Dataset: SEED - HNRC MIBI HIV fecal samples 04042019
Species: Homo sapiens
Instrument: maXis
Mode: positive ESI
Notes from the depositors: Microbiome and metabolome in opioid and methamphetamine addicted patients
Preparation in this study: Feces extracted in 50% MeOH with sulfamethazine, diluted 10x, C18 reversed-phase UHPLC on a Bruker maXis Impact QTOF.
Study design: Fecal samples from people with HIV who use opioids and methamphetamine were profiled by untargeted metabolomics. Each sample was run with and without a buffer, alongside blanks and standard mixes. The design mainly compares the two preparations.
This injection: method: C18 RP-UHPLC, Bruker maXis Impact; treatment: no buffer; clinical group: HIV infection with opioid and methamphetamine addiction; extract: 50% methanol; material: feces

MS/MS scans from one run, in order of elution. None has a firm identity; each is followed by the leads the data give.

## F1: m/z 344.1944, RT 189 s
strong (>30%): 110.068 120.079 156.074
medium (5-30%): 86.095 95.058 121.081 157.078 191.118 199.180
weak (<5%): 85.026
Fragments with one fitting formula: 86.095 C5H12N+. Ranked ion formulas (unconfirmed): C19H26N3O3+ (90% of fragment height). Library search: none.

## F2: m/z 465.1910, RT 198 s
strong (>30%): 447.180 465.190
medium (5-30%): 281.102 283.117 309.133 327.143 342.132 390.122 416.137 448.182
Ion formula probably C20H29N6O5S+.
Peak formulas, by exact mass: 465.190 = C20H29N6O5S+ (precursor) | 447.180 = C20H27N6O4S+ | 416.137 = C19H22N5O4S+

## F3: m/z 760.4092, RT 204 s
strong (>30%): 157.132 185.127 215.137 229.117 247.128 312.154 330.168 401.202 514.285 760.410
Formula: undetermined. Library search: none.

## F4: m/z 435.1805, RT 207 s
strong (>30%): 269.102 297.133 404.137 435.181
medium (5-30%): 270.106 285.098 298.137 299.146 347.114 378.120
Mass differences fit CH5N to 404.137. Ranked ion formulas (unconfirmed): C27H23N4O2+ (97% of fragment height). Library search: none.

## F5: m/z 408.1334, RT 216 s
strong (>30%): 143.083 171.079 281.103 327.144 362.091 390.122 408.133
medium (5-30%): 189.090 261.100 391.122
Mass differences fit H2O to 390.122, C2H6O to 362.091. Formula: undetermined. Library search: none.

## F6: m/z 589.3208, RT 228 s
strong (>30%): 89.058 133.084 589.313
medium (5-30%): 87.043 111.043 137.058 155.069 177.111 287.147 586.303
Fragments with one fitting formula: 89.058 C4H9O2+, 87.043 C4H7O2+. Ranked ion formulas (unconfirmed): C29H49O12+ (87% of fragment height). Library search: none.

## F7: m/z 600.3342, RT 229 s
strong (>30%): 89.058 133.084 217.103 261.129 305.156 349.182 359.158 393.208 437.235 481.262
Fragments with one fitting formula: 89.058 C4H9O2+. Ranked ion formulas (unconfirmed): C30H50NO11+ (100% of fragment height). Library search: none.

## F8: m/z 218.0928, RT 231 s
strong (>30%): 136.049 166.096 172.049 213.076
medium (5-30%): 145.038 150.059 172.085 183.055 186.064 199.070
Mass differences fit CH4O to 186.064, H2O + NH3 to 183.055, CH2O2 to 172.085, C2H6O to 172.049. Formula: undetermined. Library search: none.
